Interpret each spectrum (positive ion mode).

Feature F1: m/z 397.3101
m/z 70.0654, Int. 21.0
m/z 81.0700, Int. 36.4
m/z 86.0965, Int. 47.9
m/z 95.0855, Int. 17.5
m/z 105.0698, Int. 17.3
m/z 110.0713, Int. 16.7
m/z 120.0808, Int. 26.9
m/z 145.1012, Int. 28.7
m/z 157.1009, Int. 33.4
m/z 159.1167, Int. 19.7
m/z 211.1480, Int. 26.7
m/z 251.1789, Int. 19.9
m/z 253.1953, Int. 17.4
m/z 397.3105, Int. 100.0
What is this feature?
Fragments with one fitting formula: 159.1167 C12H15+, 157.1009 C12H13+, 120.0808 C8H10N+, 110.0713 C5H8N3+, 105.0698 C8H9+, 95.0855 C7H11+, 86.0965 C5H12N+, 81.0700 C6H9+, 70.0654 C4H8N+. Elutes at 3.8 min.

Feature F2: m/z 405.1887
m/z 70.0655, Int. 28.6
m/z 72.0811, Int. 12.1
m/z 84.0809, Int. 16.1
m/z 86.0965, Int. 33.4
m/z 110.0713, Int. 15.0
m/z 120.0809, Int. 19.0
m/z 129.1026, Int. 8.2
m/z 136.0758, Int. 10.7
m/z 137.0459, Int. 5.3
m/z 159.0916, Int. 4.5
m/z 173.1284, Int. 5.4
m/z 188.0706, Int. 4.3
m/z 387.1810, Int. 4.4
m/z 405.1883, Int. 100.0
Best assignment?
Ranked ion formulas (unconfirmed): C18H25N6O5+ 0.30. Fragments with one fitting formula: 173.1284 C8H17N2O2+, 159.0916 C10H11N2+, 137.0459 C5H5N4O+, 136.0758 C8H10NO+, 129.1026 C6H13N2O+, 120.0809 C8H10N+, 110.0713 C5H8N3+, 86.0965 C5H12N+, 84.0809 C5H10N+, 72.0811 C4H10N+, 70.0655 C4H8N+. Elutes at 3.7 min.

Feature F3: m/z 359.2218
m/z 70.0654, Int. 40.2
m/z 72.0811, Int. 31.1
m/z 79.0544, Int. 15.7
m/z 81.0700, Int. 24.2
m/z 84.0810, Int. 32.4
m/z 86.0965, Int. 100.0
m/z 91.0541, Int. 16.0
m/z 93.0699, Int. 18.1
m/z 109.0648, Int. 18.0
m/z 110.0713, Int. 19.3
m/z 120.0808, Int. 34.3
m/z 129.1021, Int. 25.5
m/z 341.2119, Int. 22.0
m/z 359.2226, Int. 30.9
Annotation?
Neutral losses: H2O to 341.2119. Fragments with one fitting formula: 129.1021 C6H13N2O+, 120.0808 C8H10N+, 110.0713 C5H8N3+, 109.0648 C7H9O+, 93.0699 C7H9+, 91.0541 C7H7+, 86.0965 C5H12N+, 84.0810 C5H10N+, 81.0700 C6H9+, 79.0544 C6H7+, 72.0811 C4H10N+, 70.0654 C4H8N+. Elutes at 3.7 min.

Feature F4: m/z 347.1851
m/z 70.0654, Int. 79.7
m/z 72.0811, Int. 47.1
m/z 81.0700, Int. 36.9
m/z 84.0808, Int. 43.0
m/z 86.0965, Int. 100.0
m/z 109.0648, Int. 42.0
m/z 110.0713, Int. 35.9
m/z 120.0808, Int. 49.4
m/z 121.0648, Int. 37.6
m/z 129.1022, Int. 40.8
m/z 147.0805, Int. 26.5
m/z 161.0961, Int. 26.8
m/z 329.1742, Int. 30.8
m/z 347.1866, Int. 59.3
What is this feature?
Neutral losses: H2O to 329.1742. Fragments with one fitting formula: 129.1022 C6H13N2O+, 121.0648 C8H9O+, 120.0808 C8H10N+, 110.0713 C5H8N3+, 109.0648 C7H9O+, 86.0965 C5H12N+, 84.0808 C5H10N+, 81.0700 C6H9+, 72.0811 C4H10N+, 70.0654 C4H8N+. Elutes at 3.7 min.

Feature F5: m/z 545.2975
m/z 70.0654, Int. 100.0 (C4H8N+)
m/z 72.0810, Int. 50.3 (C4H10N+)
m/z 86.0965, Int. 51.4 (C5H12N+)
m/z 120.0811, Int. 15.2 (C8H10N+)
m/z 138.0218, Int. 18.2
m/z 155.0817, Int. 25.6 (C7H11N2O2+)
m/z 156.0325, Int. 64.9
m/z 159.0914, Int. 19.7 (C10H11N2+)
m/z 173.0920, Int. 89.4 (C7H13N2O3+)
m/z 254.1480, Int. 19.8
m/z 318.2301, Int. 21.2 (C19H30N2O2+•)
m/z 336.2401, Int. 42.0 (C19H32N2O3+•)
m/z 354.2526, Int. 18.9
m/z 491.2664, Int. 14.7 (C28H35N4O4+ (3 H2O lost))
Best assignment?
Ion formula probably C28H41N4O7+. This ion alone may not settle the call. Confidence 0.89. Elutes at 3.7 min.

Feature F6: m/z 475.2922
m/z 70.0654, Int. 100.0 (C4H8N+)
m/z 72.0811, Int. 21.4 (C4H10N+)
m/z 84.0808, Int. 6.1 (C5H10N+)
m/z 86.0965, Int. 33.5 (C5H12N+)
m/z 110.0715, Int. 5.8 (C5H8N3+)
m/z 116.0706, Int. 7.3 (C5H10NO2+)
m/z 120.0808, Int. 19.0 (C8H10N+)
m/z 129.1023, Int. 4.9 (C6H13N2O+)
m/z 136.0758, Int. 6.0 (C8H10NO+)
m/z 185.1648, Int. 9.3 (C10H21N2O+)
m/z 201.1233, Int. 5.5 (C9H17N2O3+)
m/z 219.1496, Int. 5.6 (C13H19N2O+)
m/z 229.1548, Int. 8.1 (C11H21N2O3+)
m/z 263.1390, Int. 70.5 (C14H19N2O3+)
Which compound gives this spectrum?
Ion formula probably C25H39N4O5+. This ion alone may not settle the call. Confidence 0.50. Elutes at 3.7 min.

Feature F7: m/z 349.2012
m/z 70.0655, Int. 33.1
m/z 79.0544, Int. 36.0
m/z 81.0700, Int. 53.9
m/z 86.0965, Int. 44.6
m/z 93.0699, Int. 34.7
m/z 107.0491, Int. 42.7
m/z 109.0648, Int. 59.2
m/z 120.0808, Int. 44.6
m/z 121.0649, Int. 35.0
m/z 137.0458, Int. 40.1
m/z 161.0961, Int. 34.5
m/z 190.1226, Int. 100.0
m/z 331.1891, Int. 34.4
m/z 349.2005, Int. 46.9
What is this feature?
Fragments with one fitting formula: 137.0458 C5H5N4O+, 121.0649 C8H9O+, 120.0808 C8H10N+, 109.0648 C7H9O+, 107.0491 C7H7O+, 93.0699 C7H9+, 86.0965 C5H12N+, 81.0700 C6H9+, 79.0544 C6H7+, 70.0655 C4H8N+. Elutes at 3.7 min.

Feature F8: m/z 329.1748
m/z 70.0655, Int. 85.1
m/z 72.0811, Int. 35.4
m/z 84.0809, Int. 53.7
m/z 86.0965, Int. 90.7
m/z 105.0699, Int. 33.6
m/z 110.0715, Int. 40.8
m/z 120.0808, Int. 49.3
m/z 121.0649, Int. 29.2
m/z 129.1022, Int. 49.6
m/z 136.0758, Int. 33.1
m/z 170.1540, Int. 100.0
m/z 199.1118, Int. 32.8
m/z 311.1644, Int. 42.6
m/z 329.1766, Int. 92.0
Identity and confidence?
Neutral losses: H2O to 311.1644. Fragments with one fitting formula: 170.1540 C10H20NO+, 136.0758 C8H10NO+, 129.1022 C6H13N2O+, 121.0649 C8H9O+, 120.0808 C8H10N+, 110.0715 C5H8N3+, 105.0699 C8H9+, 86.0965 C5H12N+, 84.0809 C5H10N+, 72.0811 C4H10N+, 70.0655 C4H8N+. Elutes at 3.7 min.

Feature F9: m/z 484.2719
m/z 70.0654, Int. 57.0 (C4H8N+)
m/z 72.0810, Int. 35.4 (C4H10N+)
m/z 84.0809, Int. 23.6 (C5H10N+)
m/z 86.0965, Int. 68.6 (C5H12N+)
m/z 110.0713, Int. 20.2
m/z 120.0807, Int. 34.1 (C8H10N+)
m/z 126.0220, Int. 35.1 (C2H8NO3S+)
m/z 213.1271, Int. 27.7 (C15H17O+)
m/z 253.1661, Int. 18.8
m/z 279.2108, Int. 18.8
m/z 281.2262, Int. 81.0 (C21H29+)
m/z 305.2256, Int. 22.0 (C23H29+ (C2H13NO6S lost))
m/z 323.2370, Int. 100.0 (C23H31O+ (C2H11NO5S lost))
m/z 448.2514, Int. 70.2 (C25H38NO4S+ (2 H2O lost))
Which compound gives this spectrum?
[M+H-H2O]+ of C25H43NO7S; probably CC(CC(=O)NCCS(=O)(=O)O)C1CCC2C3C(O)CC4CC(O)CCC4(C)C3CC(O)C12C or a near isomer. Likely class: Steroids and steroid derivatives. Confidence 0.84. Elutes at 3.7 min.
Ranked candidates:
CC(CC(=O)NCCS(=O)(=O)O)C1CCC2C3C(O)CC4CC(O)CCC4(C)C3CC(O)C12C as [M+H-H2O]+ 21%
CC(CC(=O)NCCS(=O)(=O)O)C1C=CC2C3C(O)CC4CC(O)CCC4(C)C3CCC12C as [M+H]+ (in silico) 3%
other 76%

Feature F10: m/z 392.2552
m/z 70.0655, Int. 6.6 (C4H8N+)
m/z 86.0965, Int. 100.0 (C5H12N+)
m/z 110.0714, Int. 3.1
m/z 120.0808, Int. 29.8 (C8H10N+)
m/z 146.0965, Int. 4.2 (C10H12N+)
m/z 159.0917, Int. 4.0
m/z 166.0864, Int. 3.7
m/z 199.1804, Int. 31.0 (C11H23N2O+ (C10H11NO3 lost))
m/z 227.1754, Int. 9.2 (C12H23N2O2+ (C9H11NO2 lost))
m/z 233.1285, Int. 8.8 (C13H17N2O2+ (C8H17NO2 lost))
m/z 233.1651, Int. 11.8 (C14H21N2O+ (C7H13NO3 lost))
m/z 261.1599, Int. 3.2
m/z 279.1706, Int. 8.0 (C15H23N2O3+ (C6H11NO lost))
What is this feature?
[M+H]+ of C21H33N3O4; a weak lead is Leu-Ile-Phe, CCC(C)C(NC(=O)C(N)CC(C)C)C(=O)NC(Cc1ccccc1)C(=O)O or something close to it. Likely class: Polypeptides. Confidence 0.52. Elutes at 3.7 min.
Ranked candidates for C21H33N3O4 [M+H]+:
Leu-Leu-Phe, CC(C)CC(N)C(=O)NC(CC(C)C)C(=O)NC(Cc1ccccc1)C(=O)O 14%
Ile-Leu-Phe, CCC(C)C(N)C(=O)NC(CC(C)C)C(=O)NC(Cc1ccccc1)C(=O)O 5%
Ile-Ile-Phe, CCC(C)C(N)C(=O)NC(C(=O)NC(Cc1ccccc1)C(=O)O)C(C)CC 4%
Leu-Ile-Phe, CCC(C)C(NC(=O)C(N)CC(C)C)C(=O)NC(Cc1ccccc1)C(=O)O 3%
other 74%

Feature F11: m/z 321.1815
m/z 70.0654, Int. 43.3 (C4H8N+)
m/z 83.0856, Int. 28.0 (C6H11+)
m/z 84.0809, Int. 40.4 (C5H10N+)
m/z 86.0965, Int. 47.5 (C5H12N+)
m/z 108.0807, Int. 54.9 (C7H10N+)
m/z 110.0713, Int. 35.6
m/z 120.0809, Int. 30.1 (C8H10N+)
m/z 126.0913, Int. 51.4 (C7H12NO+ (C10H13NO3 lost))
m/z 150.0912, Int. 66.7 (C9H12NO+ (C8H13NO3 lost))
m/z 168.1019, Int. 100.0 (C9H14NO2+ (C8H11NO2 lost))
m/z 178.0861, Int. 50.9 (C10H12NO2+ (C7H13NO2 lost))
m/z 196.0970, Int. 25.4 (C10H14NO3+ (C7H11NO lost))
m/z 275.1750, Int. 37.6 (C16H23N2O2+ (CH2O2 lost))
m/z 303.1706, Int. 27.5 (C17H23N2O3+ (H2O lost))
Identity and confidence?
Ion formula probably C17H25N2O4+. This ion alone may not settle the call. Confidence 0.60. Elutes at 3.7 min.

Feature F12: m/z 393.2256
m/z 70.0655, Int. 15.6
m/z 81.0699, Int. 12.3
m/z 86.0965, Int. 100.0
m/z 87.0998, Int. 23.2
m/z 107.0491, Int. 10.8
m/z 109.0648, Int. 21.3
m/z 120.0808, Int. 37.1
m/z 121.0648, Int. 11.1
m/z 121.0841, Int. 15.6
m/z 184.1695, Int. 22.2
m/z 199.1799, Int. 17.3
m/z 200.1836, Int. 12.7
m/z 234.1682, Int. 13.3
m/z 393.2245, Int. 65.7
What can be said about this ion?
Fragments with one fitting formula: 121.0648 C8H9O+, 120.0808 C8H10N+, 109.0648 C7H9O+, 107.0491 C7H7O+, 86.0965 C5H12N+, 81.0699 C6H9+, 70.0655 C4H8N+. Elutes at 3.8 min.

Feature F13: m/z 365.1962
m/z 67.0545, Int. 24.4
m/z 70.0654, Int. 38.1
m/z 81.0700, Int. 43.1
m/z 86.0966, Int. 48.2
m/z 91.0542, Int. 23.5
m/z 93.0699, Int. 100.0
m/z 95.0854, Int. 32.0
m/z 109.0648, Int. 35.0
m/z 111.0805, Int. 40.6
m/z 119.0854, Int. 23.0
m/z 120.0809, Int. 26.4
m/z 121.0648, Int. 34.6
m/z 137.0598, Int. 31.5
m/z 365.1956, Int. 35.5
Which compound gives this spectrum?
Ranked ion formulas (unconfirmed): C21H25N4O2+ 0.40. Fragments with one fitting formula: 137.0598 C8H9O2+, 121.0648 C8H9O+, 120.0809 C8H10N+, 119.0854 C9H11+, 111.0805 C7H11O+, 109.0648 C7H9O+, 95.0854 C7H11+, 93.0699 C7H9+, 91.0542 C7H7+, 86.0966 C5H12N+, 81.0700 C6H9+, 70.0654 C4H8N+, 67.0545 C5H7+. Elutes at 3.8 min.

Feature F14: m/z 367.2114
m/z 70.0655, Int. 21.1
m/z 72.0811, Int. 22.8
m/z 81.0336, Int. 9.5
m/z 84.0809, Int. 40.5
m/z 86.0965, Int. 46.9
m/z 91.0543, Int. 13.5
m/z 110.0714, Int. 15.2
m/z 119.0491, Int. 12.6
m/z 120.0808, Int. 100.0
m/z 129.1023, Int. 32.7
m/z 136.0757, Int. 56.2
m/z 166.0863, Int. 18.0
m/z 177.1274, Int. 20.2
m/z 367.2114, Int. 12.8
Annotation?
Fragments with one fitting formula: 166.0863 C9H12NO2+, 136.0757 C8H10NO+, 129.1023 C6H13N2O+, 120.0808 C8H10N+, 110.0714 C5H8N3+, 91.0543 C7H7+, 86.0965 C5H12N+, 84.0809 C5H10N+, 81.0336 C5H5O+, 72.0811 C4H10N+, 70.0655 C4H8N+. Elutes at 3.7 min.

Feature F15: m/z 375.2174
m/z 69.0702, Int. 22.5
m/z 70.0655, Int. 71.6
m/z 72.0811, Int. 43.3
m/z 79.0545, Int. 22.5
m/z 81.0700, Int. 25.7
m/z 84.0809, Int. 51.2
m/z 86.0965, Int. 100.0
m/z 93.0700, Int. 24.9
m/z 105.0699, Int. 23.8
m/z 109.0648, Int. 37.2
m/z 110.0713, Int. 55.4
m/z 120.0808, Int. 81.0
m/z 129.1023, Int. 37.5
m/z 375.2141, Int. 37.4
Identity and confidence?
Ranked ion formulas (unconfirmed): C23H27N4O+ 0.40. Fragments with one fitting formula: 129.1023 C6H13N2O+, 120.0808 C8H10N+, 110.0713 C5H8N3+, 109.0648 C7H9O+, 105.0699 C8H9+, 93.0700 C7H9+, 86.0965 C5H12N+, 84.0809 C5H10N+, 81.0700 C6H9+, 79.0545 C6H7+, 72.0811 C4H10N+, 70.0655 C4H8N+, 69.0702 C5H9+. Elutes at 3.7 min.

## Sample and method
Source given for the study: environmental samples
Mass spectrometer: Q Exactive
Method: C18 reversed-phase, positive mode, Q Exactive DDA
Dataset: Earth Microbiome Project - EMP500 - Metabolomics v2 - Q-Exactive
